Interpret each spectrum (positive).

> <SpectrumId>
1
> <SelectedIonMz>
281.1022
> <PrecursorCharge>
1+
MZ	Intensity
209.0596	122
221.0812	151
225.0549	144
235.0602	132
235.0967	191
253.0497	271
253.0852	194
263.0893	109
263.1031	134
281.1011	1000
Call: Neutral losses: CH2O2 to 235.0967, C2H6O to 235.0602, C2H4O2 to 221.0812. Retention 302 s.

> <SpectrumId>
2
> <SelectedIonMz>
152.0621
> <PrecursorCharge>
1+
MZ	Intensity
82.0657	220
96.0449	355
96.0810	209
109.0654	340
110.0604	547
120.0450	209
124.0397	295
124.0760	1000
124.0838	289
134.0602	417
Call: Unknown. Retention 215 s.

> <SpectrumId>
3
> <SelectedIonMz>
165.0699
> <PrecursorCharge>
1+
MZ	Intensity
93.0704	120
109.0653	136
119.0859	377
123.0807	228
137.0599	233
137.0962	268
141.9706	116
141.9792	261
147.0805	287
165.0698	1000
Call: Unassigned. Retention 408 s.

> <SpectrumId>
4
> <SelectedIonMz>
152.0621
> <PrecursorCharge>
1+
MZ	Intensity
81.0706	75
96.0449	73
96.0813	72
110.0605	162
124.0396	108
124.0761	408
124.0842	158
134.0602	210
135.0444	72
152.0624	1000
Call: Not annotated. Retention 274 s.

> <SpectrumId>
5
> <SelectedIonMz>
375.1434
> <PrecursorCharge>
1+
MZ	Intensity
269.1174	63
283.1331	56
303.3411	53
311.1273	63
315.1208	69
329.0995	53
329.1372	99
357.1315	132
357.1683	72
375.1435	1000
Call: Likely formula C20H22O7 ([M+H]+, ion C20H23O7+). Retention 423 s.

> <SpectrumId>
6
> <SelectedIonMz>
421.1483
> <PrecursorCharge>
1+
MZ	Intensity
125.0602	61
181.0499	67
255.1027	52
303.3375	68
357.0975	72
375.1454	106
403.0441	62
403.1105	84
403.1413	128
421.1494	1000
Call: Ion formula probably C21H25O9+. (p = 0.58). Retention 374 s.
Peak formulas, by exact mass: 125.0602 C7H9O2+; 181.0499 C9H9O4+; 255.1027 C16H15O3+; 357.0975 C19H17O7+ (C2H8O2 lost); 375.1454 C20H23O7+ (CH2O2 lost); 403.1413 C21H23O8+ (H2O lost); 421.1494 C21H25O9+ precursor

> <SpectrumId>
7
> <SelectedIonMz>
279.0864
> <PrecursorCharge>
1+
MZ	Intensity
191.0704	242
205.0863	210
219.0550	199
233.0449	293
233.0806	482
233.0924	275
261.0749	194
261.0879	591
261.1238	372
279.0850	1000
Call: Ion formula probably C14H15O6+. This spectrum alone may not be enough to confirm it. Retention 272 s.

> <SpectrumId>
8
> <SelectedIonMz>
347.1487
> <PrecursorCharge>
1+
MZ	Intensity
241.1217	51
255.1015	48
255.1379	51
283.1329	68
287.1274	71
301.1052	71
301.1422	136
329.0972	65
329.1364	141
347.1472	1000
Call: Neutral losses: CH2O2 + H2O to 283.1329. Retention 426 s.

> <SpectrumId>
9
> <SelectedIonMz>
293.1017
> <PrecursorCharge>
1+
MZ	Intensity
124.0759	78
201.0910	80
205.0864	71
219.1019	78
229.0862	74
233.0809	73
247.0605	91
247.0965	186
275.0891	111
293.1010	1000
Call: Neutral losses: CH2O2 to 247.0965, C2H6O to 247.0605, CH2O2 + H2O to 229.0862, C2H2O3 to 219.1019. Fragments with one fitting formula: 124.0759 C7H10NO+. Retention 349 s.

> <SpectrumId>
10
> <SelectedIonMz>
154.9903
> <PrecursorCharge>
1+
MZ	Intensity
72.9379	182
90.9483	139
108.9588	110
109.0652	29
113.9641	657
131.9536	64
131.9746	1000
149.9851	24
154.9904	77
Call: Reads as inorganic or metal-containing ion. (p = 0.80). Retention 233 s.

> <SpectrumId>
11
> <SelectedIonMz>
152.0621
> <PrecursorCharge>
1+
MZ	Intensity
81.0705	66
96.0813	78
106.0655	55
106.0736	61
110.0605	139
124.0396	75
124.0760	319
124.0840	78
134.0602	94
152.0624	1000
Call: Not annotated. Retention 322 s.

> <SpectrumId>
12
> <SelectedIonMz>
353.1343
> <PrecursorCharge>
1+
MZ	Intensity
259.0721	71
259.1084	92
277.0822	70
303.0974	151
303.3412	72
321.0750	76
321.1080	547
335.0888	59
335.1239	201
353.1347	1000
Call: The ion is C16H21N2O7+. A better scan would help confirm this. Retention 138 s.

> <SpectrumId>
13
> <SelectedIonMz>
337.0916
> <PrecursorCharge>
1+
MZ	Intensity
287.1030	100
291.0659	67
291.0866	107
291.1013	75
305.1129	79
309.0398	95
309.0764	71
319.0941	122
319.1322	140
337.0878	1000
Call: Neutral losses: CH2O2 to 291.0866. Retention 300 s.

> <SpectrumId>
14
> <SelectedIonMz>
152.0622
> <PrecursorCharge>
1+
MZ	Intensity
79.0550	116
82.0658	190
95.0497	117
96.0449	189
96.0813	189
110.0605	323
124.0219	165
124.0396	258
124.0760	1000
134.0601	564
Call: No annotation. Retention 145 s.

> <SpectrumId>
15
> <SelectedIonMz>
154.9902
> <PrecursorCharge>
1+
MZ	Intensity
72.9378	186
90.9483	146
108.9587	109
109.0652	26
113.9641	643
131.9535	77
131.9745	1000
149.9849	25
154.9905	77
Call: Reads as inorganic or metal-containing ion. (p = 0.80). Retention 160 s.

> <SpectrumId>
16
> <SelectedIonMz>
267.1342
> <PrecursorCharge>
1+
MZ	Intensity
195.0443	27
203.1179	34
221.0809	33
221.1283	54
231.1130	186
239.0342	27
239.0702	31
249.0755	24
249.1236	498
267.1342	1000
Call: Likely formula C13H18N2O4 ([M+H]+, ion C13H19N2O4+). (p = 0.87). Retention 259 s.
Peak formulas, by exact mass: 203.1179 C12H15N2O+ (CH2O2 + H2O lost); 221.0809 C12H13O4+ (CH6N2 lost); 231.1130 C13H15N2O2+ (2 H2O lost); 249.1236 C13H17N2O3+ (H2O lost); 267.1342 C13H19N2O4+ precursor

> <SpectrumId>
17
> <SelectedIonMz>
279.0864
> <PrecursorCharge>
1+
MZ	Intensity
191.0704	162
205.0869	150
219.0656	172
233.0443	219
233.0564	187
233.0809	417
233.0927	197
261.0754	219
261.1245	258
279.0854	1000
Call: Neutral losses: CH2O2 to 233.0809, C2H4O2 to 219.0656, C2H2O3 to 205.0869. Retention 295 s.

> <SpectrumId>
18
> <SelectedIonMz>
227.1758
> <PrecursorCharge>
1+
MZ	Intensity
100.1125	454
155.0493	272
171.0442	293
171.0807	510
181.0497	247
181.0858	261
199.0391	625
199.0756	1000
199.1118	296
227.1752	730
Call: The ion is C12H23N2O2+. A better scan would help confirm this. Retention 255 s.

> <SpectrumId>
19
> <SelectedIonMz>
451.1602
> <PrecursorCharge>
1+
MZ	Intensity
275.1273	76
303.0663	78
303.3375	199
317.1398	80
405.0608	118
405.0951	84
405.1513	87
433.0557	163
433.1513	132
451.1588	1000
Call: Neutral losses: H2O to 433.1513. Retention 405 s.

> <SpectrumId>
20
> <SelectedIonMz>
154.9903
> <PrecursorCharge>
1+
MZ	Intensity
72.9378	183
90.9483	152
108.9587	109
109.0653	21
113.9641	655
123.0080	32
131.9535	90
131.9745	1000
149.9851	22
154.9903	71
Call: Reads as inorganic or metal-containing ion. (p = 0.80). Retention 183 s.

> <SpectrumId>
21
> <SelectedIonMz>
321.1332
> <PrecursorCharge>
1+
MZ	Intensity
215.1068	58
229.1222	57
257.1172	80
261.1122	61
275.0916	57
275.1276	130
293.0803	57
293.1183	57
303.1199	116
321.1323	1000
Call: Neutral losses: C2H6O to 275.0916, C2H4O2 to 261.1122, CH2O2 + H2O to 257.1172. Retention 428 s.

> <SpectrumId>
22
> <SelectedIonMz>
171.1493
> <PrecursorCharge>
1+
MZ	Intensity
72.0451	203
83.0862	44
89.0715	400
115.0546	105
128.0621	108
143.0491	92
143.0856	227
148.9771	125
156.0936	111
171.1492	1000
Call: Tentatively 3-Cyclohexyl-1,1-dimethylurea, CN(C)C(=O)NC1CCCCC1 (C9H18N2O, [M+H]+). Retention 217 s.

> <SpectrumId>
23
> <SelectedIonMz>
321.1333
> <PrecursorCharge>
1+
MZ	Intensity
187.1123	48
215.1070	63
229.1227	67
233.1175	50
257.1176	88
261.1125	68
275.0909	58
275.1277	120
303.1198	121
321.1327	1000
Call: Neutral losses: C2H4O2 to 261.1125, CH2O2 + H2O to 257.1176. Retention 408 s.

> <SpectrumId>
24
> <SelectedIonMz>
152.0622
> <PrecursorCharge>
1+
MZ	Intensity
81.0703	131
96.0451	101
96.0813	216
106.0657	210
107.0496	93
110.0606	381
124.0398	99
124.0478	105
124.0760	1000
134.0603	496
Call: Unknown. Retention 170 s.

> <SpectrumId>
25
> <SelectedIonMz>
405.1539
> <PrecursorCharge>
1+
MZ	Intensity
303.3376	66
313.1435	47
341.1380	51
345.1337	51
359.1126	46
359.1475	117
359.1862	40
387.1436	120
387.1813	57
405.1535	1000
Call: Neutral losses: C2H6O to 359.1126, C2H4O2 to 345.1337. Retention 427 s.

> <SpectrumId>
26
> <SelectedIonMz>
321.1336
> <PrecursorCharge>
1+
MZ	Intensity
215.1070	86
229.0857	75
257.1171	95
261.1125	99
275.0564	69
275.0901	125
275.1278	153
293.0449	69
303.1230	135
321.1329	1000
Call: Likely formula C17H20O6 ([M+H]+, ion C17H21O6+). Retention 378 s.

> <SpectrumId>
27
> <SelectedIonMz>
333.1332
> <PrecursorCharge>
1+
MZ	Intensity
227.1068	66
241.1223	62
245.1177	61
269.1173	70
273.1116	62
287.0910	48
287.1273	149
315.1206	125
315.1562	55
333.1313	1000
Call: Neutral losses: CH2O2 + H2O to 269.1173. Retention 427 s.

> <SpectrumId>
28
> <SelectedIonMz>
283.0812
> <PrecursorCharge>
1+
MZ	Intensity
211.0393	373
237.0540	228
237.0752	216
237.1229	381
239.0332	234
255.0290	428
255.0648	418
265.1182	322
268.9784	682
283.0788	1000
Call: Ion formula probably C13H15O7+. Another ion of the same compound would help confirm this. Retention 160 s.

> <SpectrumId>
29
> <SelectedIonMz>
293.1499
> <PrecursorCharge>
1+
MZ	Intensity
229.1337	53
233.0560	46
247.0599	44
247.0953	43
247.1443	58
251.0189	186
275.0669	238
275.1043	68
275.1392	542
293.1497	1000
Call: Ion formula probably C15H21N2O4+. (p = 0.59). Retention 278 s.
Peak formulas, by exact mass: 229.1337 C14H17N2O+ (CH2O2 + H2O lost); 247.1443 C14H19N2O2+ (CH2O2 lost); 275.1392 C15H19N2O3+ (H2O lost); 293.1497 C15H21N2O4+ precursor

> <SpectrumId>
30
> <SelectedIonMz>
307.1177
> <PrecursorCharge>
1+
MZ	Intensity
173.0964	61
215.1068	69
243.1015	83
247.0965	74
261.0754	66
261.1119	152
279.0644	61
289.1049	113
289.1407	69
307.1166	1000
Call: Neutral losses: C2H4O2 to 247.0965, CH2O2 + H2O to 243.1015. Retention 395 s.

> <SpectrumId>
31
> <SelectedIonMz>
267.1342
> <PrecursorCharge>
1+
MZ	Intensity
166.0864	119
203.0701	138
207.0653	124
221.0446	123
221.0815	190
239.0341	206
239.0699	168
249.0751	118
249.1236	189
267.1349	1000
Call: Ion formula probably C13H19N2O4+. (p = 0.53). Retention 230 s.
Peak formulas, by exact mass: 166.0864 C9H12NO2+; 207.0653 C11H11O4+ (C2H8N2 lost); 221.0815 C12H13O4+ (CH6N2 lost); 249.1236 C13H17N2O3+ (H2O lost); 267.1349 C13H19N2O4+ precursor

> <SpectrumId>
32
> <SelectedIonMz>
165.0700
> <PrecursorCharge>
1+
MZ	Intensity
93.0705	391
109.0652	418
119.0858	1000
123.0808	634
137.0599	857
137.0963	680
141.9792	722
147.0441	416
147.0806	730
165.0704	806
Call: Not annotated. Retention 313 s.

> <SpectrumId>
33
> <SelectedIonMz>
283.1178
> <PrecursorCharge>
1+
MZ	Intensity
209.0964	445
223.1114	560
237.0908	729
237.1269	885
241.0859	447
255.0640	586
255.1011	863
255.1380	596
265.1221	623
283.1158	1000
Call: The ion is C14H19O6+. Another ion of the same compound would help confirm this. Retention 399 s.

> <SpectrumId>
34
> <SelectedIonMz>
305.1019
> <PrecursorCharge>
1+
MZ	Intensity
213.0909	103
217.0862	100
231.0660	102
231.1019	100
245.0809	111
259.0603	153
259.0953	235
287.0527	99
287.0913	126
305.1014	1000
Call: Neutral losses: C2H6O to 259.0603, C2H4O2 to 245.0809, C2H2O3 to 231.1019. Retention 342 s.

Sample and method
Mass spectrometer: Orbitrap QExactive HF
Preparation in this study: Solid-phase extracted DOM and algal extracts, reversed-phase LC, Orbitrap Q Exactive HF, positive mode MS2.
Material: Suwannee River NOM reference standard
Run type: standard
Data set: DOM Interlab-LCMS 2021 - lab15
Accession: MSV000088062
